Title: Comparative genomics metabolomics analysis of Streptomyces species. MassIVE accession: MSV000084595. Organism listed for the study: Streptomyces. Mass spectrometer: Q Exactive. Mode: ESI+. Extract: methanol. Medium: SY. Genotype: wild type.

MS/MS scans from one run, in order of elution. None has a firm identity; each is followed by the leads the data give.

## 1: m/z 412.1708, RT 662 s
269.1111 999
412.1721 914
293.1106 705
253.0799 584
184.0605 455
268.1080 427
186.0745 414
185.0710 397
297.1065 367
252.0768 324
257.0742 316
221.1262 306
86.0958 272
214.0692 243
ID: Formula: undetermined. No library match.

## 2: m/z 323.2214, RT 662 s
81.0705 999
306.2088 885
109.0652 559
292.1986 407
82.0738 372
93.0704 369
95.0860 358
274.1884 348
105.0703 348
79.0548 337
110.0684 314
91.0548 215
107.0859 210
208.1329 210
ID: Small ions: 109.0652 C7H9O+, 107.0859 C8H11+, 105.0703 C8H9+, 95.0860 C7H11+, 93.0704 C7H9+, 91.0548 C7H7+, 81.0705 C6H9+, 79.0548 C6H7+. Formula: undetermined. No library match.

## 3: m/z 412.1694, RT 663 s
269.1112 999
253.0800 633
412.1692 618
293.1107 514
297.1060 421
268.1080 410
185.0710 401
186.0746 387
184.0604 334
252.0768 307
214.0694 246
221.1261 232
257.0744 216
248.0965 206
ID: Formula: undetermined. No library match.
